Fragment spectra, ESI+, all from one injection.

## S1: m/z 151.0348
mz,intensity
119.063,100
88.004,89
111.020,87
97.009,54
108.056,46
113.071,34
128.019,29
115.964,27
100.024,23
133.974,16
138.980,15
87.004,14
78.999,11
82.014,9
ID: No annotation. Retention time: 12.0 min.

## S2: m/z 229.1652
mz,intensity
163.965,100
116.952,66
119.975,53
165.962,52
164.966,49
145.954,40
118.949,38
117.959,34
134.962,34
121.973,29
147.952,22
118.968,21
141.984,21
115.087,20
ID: Likely inorganic or metal-containing ion. Retention time: 12.1 min.

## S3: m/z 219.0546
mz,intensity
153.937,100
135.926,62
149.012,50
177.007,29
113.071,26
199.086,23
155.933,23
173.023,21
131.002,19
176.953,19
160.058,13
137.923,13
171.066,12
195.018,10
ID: Small ions: 113.071 C5H9N2O+. Retention time: 12.1 min.

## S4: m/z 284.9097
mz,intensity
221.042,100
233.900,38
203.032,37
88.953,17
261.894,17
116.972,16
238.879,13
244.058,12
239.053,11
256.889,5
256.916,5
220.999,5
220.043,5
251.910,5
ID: Likely inorganic or metal-containing ion. A better scan would help confirm this. Retention time: 12.1 min.

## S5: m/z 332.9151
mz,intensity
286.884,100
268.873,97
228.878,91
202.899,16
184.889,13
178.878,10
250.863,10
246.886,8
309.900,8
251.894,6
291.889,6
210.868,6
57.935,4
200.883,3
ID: Likely inorganic or metal-containing ion. Retention time: 12.0 min.

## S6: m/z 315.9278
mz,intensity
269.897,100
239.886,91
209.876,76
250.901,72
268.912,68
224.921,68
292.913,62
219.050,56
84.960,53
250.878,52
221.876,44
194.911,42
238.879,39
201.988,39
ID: Likely inorganic or metal-containing ion. Retention time: 12.1 min.

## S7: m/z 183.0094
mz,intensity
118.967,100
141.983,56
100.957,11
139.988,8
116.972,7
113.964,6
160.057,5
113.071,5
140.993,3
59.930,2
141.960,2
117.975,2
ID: Likely inorganic or metal-containing ion. Retention time: 12.1 min.

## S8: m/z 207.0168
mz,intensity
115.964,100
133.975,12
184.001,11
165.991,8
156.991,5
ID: Likely inorganic or metal-containing ion. Retention time: 12.0 min.

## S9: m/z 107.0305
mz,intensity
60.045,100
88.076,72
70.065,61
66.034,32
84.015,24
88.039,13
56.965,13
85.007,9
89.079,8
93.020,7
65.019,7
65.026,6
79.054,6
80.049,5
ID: No confident match or formula. Retention time: 12.1 min.

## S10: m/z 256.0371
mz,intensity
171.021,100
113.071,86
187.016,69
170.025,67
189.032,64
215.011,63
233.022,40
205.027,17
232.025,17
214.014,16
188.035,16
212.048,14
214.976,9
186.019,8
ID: Neutral losses: CO2 to 212.048. Small ions: 113.071 C5H9N2O+. Retention time: 12.1 min.

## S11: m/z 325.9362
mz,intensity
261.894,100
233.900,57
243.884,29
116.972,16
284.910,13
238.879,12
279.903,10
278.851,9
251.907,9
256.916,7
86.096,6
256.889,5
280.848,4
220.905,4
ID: Likely inorganic or metal-containing ion. Retention time: 12.1 min.

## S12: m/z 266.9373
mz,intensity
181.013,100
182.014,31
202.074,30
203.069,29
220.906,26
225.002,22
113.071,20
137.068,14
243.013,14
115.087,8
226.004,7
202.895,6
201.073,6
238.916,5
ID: Likely inorganic or metal-containing ion. A better scan would help confirm this. Retention time: 12.1 min.

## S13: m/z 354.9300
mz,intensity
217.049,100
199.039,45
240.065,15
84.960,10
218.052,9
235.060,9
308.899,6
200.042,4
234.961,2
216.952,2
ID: Likely inorganic or metal-containing ion. A better scan would help confirm this. Retention time: 12.1 min.

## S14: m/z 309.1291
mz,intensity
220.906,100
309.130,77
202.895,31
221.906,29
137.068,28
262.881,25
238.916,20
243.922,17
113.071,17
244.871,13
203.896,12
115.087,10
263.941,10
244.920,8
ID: Small ions: 115.087 C5H11N2O+, 113.071 C5H9N2O+. Retention time: 12.1 min.

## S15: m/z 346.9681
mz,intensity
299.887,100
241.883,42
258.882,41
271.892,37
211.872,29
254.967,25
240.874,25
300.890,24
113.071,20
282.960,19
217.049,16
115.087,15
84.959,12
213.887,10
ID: Likely inorganic or metal-containing ion. Retention time: 12.1 min.

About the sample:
Sample origin: Ceratotherium simum
Mass spectrometer: Q Exactive
Study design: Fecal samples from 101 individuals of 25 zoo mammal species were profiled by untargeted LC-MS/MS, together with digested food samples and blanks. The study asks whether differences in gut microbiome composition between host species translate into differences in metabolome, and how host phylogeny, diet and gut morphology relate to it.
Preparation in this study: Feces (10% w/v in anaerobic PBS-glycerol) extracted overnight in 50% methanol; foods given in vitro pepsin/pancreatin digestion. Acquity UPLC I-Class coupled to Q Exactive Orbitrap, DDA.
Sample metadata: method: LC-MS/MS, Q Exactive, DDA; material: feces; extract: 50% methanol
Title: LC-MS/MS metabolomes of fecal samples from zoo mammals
